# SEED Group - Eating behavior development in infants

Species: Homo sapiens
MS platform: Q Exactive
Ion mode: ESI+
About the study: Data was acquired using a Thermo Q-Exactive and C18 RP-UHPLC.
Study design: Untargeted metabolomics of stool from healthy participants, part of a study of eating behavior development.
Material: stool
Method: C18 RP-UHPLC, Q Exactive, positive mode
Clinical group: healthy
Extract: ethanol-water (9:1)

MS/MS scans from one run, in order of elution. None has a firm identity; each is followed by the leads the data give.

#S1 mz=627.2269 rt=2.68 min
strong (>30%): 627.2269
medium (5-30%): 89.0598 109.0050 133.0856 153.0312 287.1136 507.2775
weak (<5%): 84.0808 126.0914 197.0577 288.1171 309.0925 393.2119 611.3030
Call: Small ions: 126.0914 C7H12NO+, 89.0598 C4H9O2+, 84.0808 C5H10N+. No confident formula. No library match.

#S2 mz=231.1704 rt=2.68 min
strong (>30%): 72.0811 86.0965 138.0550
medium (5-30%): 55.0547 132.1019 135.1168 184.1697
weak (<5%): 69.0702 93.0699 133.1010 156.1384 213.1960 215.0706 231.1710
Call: Tentatively ValylIsoleucine, CCC(C)C(NC(=O)C(N)C(C)C)C(=O)O or a related isomer (C11H22N2O3, [M+H]+). Class: Carboxylic acids and derivatives.
Peak assignments: 55.0547: C4H7+ | 69.0702: C5H9+ | 72.0811: C4H10N+ | 86.0965: C5H12N+ | 132.1019: C6H14NO2+ | 135.1168: C10H15+ | 156.1384: C9H18NO+ | 231.1710: C11H23N2O3+ precursor

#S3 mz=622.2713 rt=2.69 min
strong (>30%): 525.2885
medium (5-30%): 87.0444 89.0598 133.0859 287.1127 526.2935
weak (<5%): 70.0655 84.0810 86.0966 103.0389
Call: Tentative composition C22H49NNaO15S+. Another ion of the same compound would help confirm this.
Peak assignments: 84.0810: C5H10N+ | 86.0966: C5H12N+ | 87.0444: C4H7O2+ | 89.0598: C4H9O2+ | 287.1127: C13H19O7+ | 525.2885: C22H46NaO12+

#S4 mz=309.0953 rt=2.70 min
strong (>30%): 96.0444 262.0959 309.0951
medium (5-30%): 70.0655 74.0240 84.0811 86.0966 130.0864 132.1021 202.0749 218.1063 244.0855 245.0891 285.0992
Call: Tentative composition C14H14N4NaO3+. Another ion of the same compound would help confirm this.

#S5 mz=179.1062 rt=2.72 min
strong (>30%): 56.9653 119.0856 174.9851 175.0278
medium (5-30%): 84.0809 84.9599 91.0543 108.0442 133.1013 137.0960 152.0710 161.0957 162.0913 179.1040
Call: Ion C11H15O2+, likely [M+H]+ of C11H14O2; structure open. Much of the strong signal is not assigned to this ion.

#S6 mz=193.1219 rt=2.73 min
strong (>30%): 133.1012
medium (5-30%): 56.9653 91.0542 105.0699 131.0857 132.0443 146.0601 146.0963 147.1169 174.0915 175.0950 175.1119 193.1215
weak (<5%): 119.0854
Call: Ion C12H17O2+, likely [M+H]+ of C12H16O2; structure open.
Peak assignments: 91.0542: C7H7+ | 105.0699: C8H9+ | 119.0854: C9H11+ | 131.0857: C10H11+ | 147.1169: C11H15+ | 175.1119: C12H15O+ | 193.1215: C12H17O2+ precursor
Candidates, with the chance of each: Jasmonic acid, CCC=CCC1C(=O)CCC1CC(=O)O as [M+H-H2O]+ 10% | Dimethylbenzylcarbinyl acetate, CC(=O)OC(C)(C)Cc1ccccc1 as [M+H]+ 4% | not listed 86%

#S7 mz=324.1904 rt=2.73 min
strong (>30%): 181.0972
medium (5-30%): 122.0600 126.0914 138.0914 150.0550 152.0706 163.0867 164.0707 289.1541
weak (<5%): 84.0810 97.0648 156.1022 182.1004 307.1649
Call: Tentative composition C16H26N3O4+. This scan alone may not settle the call.
Peak assignments: 122.0600: C7H8NO+ | 126.0914: C7H12NO+ | 138.0914: C8H12NO+ | 150.0550: C8H8NO2+ | 152.0706: C8H10NO2+ | 156.1022: C8H14NO2+ | 163.0867: C9H11N2O+ | 164.0707: C9H10NO2+ | 181.0972: C9H13N2O2+ | 289.1541: C16H21N2O3+ | 307.1649: C16H23N2O4+

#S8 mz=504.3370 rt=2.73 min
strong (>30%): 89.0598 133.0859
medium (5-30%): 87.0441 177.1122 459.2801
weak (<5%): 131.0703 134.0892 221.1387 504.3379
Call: [M+NH4]+ of C22H46O11; best candidate, uncertain: CCOCCOCCOCCOCCOCCOCCOCCOCCOCCOCCO.
Peak assignments: 87.0441: C4H7O2+ | 89.0598: C4H9O2+ | 177.1122: C8H17O4+ | 459.2801: C20H43O11+ | 504.3379: C22H50NO11+ precursor
Candidates for C22H46O11 [M+NH4]+, with the chance of each: CCOCCOCCOCCOCCOCCOCCOCCOCCOCCOCCO 64% | OCCOCCOCCOCCOCCCCOCCOCCOCCOCCOCCO 3% | not listed 33%

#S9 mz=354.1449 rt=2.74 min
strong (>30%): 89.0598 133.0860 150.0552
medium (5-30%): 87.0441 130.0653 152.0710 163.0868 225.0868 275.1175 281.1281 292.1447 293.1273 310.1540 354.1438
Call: Ion C19H20N3O4+, likely [M+H]+ of C19H19N3O4; structure open.
Peak assignments: 87.0441: C4H7O2+ | 130.0653: C9H8N+ | 150.0552: C8H8NO2+ | 152.0710: C8H10NO2+ | 163.0868: C9H11N2O+ | 225.0868: C10H13N2O4+ | 275.1175: C18H15N2O+ | 281.1281: C17H17N2O2+ | 292.1447: C18H18N3O+ | 293.1273: C18H17N2O2+ | 310.1540: C18H20N3O2+ | 354.1438: C19H20N3O4+ precursor
Candidates for C19H19N3O4 [M+H]+, with the chance of each: Cc1ncc(CO)c(C2NC(C(=O)O)Cc3c2[nH]c2ccccc32)c1O 43% | Cc1ncc(CO)c(C=NC(Cc2c[nH]c3ccccc23)C(=O)O)c1O 6% | O=C(O)C1=CC(=CC=NC(Cc2c[nH]c3ccccc23)C(=O)O)CCN1 6% | not listed 45%

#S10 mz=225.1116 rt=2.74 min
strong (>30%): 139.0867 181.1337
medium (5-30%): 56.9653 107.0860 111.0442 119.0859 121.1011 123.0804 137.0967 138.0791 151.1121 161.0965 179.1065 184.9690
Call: Tentative composition C12H17O4+.

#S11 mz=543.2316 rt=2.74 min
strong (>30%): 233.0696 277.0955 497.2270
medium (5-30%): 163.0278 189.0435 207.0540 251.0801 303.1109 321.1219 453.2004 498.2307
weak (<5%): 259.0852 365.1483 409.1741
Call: Tentative composition C26H36N2NaO9+. Another ion of the same compound would help confirm this.
Peak assignments: 233.0696: C13H10N2NaO+ | 251.0801: C13H12N2NaO2+ | 277.0955: C15H14N2NaO2+ | 303.1109: C17H16N2NaO2+ | 321.1219: C17H18N2NaO3+ | 497.2270: C25H34N2NaO7+

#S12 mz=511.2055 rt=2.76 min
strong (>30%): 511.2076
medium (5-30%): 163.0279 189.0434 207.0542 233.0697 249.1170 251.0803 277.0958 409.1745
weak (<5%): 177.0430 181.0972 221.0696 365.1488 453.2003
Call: Mass differences fit C6H10O4 to 365.1488. No confident formula. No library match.

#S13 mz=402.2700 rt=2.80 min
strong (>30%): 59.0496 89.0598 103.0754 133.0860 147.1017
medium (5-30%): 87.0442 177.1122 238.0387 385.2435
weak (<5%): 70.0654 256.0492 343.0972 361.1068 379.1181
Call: [M+NH4]+ of C17H36O9; best candidate, uncertain: COCCOCCOCCOCCOCCOCCOCCOCCO.
Peak assignments: 59.0496: C3H7O+ | 87.0442: C4H7O2+ | 89.0598: C4H9O2+ | 103.0754: C5H11O2+ | 147.1017: C7H15O3+ | 177.1122: C8H17O4+ | 385.2435: C17H37O9+
Candidates for C17H36O9 [M+NH4]+, with the chance of each: COCCOCCOCCOCCOCCOCCOCCOCCO 70% | not listed 30%

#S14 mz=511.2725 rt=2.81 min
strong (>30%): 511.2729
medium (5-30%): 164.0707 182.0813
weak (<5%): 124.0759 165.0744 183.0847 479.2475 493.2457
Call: The ion is C21H44NaO12+. Another ion of the same compound would help confirm this.

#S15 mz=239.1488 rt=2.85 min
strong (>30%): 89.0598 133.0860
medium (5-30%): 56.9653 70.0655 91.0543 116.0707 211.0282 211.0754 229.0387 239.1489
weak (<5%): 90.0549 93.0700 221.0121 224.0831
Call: Tentatively pentaethylene glycol, OCCOCCOCCOCCOCCO or a related isomer (C10H22O6, [M+H]+).
Peak assignments: 89.0598: C4H9O2+ | 91.0543: C7H7+ | 93.0700: C7H9+ | 239.1489: C10H23O6+ precursor
Candidates for C10H22O6 [M+H]+, with the chance of each: pentaethylene glycol, OCCOCCOCCOCCOCCO 43% | not listed 57%

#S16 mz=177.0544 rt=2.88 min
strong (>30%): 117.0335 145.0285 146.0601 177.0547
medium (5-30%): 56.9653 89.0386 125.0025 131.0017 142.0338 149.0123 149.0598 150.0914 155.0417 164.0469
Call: Ion C10H9O3+, likely [M+H]+ of C10H8O3; structure open.
Peak assignments: 89.0386: C7H5+ | 117.0335: C8H5O+ | 145.0285: C9H5O2+ | 149.0598: C9H9O2+ | 164.0469: C9H8O3+• | 177.0547: C10H9O3+ precursor

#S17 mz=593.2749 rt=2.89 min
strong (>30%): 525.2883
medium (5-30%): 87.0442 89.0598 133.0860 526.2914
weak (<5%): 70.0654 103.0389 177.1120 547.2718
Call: Small ions: 89.0598 C4H9O2+, 87.0442 C4H7O2+. No confident formula. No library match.

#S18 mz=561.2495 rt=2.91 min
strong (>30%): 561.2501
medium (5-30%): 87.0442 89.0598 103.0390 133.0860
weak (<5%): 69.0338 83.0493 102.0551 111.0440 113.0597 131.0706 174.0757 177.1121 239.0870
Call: Small ions: 131.0706 C6H11O3+, 113.0597 C6H9O2+, 111.0440 C6H7O2+, 103.0390 C4H7O3+, 102.0551 C4H8NO2+, 89.0598 C4H9O2+, 87.0442 C4H7O2+, 83.0493 C5H7O+, 69.0338 C4H5O+. Ranked ion formulas (unconfirmed): C21H41N2O15+ 0.41. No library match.

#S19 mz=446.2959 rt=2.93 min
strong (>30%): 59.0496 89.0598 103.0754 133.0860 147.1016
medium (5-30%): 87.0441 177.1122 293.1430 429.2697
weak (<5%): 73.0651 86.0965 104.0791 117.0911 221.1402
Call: Likely nonaethylene glycol monomethyl ether, COCCOCCOCCOCCOCCOCCOCCOCCOCCO (C19H40O10, [M+NH4]+).
Peak assignments: 59.0496: C3H7O+ | 87.0441: C4H7O2+ | 89.0598: C4H9O2+ | 103.0754: C5H11O2+ | 147.1016: C7H15O3+ | 177.1122: C8H17O4+ | 429.2697: C19H41O10+
Candidates for C19H40O10 [M+NH4]+, with the chance of each: nonaethylene glycol monomethyl ether, COCCOCCOCCOCCOCCOCCOCCOCCOCCO 74% | not listed 26%

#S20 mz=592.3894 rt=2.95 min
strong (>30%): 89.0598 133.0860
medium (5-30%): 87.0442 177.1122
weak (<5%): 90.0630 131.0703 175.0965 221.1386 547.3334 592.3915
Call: Ion C26H58NO13+, likely [M+NH4]+ of C26H54O13; structure open.
Peak assignments: 87.0442: C4H7O2+ | 89.0598: C4H9O2+ | 177.1122: C8H17O4+ | 592.3915: C26H58NO13+ precursor
Candidates for C26H54O13 [M+NH4]+, with the chance of each: CCOCCOCCOCCOCCOCCOCCOCCOCCOCCOCCOCCOCCO 43% | OCCOCCOCCOCCOCCOCCCCOCCOCCOCCOCCOCCOCCO 5% | not listed 52%

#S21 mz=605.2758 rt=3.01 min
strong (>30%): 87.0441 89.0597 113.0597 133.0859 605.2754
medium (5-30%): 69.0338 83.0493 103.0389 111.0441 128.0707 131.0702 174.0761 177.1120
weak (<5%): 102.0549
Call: Ranked ion formulas (unconfirmed): C23H45N2O16+ 0.60. Under C23H45N2O16+: assigned ions: 177.1120 C8H17O4+, 174.0761 C7H12NO4+, 131.0702 C6H11O3+, 128.0707 C6H10NO2+, 113.0597 C6H9O2+, 111.0441 C6H7O2+, 103.0389 C4H7O3+, 102.0549 C4H8NO2+, 89.0597 C4H9O2+, 87.0441 C4H7O2+, 83.0493 C5H7O+, 69.0338 C4H5O+. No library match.

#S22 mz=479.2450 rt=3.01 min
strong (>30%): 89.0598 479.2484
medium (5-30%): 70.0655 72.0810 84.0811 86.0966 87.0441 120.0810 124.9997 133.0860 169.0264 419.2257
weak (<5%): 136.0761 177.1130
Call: Mass differences fit C2H4O2 to 419.2257. Small ions: 136.0761 C8H10NO+, 120.0810 C8H10N+, 89.0598 C4H9O2+, 87.0441 C4H7O2+, 86.0966 C5H12N+, 84.0811 C5H10N+, 72.0810 C4H10N+, 70.0655 C4H8N+. No confident formula. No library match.

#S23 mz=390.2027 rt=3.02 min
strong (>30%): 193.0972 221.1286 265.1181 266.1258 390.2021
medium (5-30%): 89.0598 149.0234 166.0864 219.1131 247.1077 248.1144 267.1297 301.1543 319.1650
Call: Small ions: 89.0598 C4H9O2+. Ranked ion formulas (unconfirmed): C20H28N3O5+ 0.46. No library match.

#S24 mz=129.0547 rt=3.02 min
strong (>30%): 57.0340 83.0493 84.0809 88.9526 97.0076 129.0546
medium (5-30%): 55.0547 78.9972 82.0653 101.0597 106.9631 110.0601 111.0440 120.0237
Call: Mass differences fit H2O to 111.0440, CO to 101.0597, CH2O2 to 83.0493, C2H2O3 to 55.0547. Small ions: 111.0440 C6H7O2+, 101.0597 C5H9O2+, 83.0493 C5H7O+, 57.0340 C3H5O+, 55.0547 C4H7+. No confident formula. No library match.

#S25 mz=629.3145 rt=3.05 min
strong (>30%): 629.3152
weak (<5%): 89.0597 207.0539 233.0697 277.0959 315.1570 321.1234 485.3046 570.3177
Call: Tentative composition C26H52NaO15+. What was isolated is the M+2 isotope of that ion.

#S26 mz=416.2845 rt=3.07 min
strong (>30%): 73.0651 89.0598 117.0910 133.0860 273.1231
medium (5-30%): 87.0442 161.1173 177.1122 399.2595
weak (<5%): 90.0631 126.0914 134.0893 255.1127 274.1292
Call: Likely 3,6,9,12,15,18,21,24-octaoxahexacosan-1-ol, CCOCCOCCOCCOCCOCCOCCOCCOCCO (C18H38O9, [M+NH4]+).
Peak assignments: 73.0651: C4H9O+ | 87.0442: C4H7O2+ | 89.0598: C4H9O2+ | 117.0910: C6H13O2+ | 161.1173: C8H17O3+ | 177.1122: C8H17O4+ | 399.2595: C18H39O9+
Candidates for C18H38O9 [M+NH4]+, with the chance of each: 3,6,9,12,15,18,21,24-octaoxahexacosan-1-ol, CCOCCOCCOCCOCCOCCOCCOCCOCCO 73% | not listed 27%

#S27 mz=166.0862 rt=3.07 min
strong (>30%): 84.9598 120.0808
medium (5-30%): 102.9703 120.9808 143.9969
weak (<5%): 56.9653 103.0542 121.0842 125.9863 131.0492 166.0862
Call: Ion C9H12NO2+, likely [M+H]+ of C9H11NO2; structure open. Much of the strong signal is not assigned to this ion.

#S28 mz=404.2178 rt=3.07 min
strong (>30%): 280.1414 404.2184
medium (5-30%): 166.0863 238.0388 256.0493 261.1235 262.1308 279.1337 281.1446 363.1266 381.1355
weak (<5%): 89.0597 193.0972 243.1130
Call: Ranked ion formulas (unconfirmed): C21H30N3O5+ 0.35. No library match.

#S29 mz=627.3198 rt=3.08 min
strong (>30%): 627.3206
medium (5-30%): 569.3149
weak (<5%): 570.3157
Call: Tentative composition C26H52NaO15+. This scan alone may not settle the call.
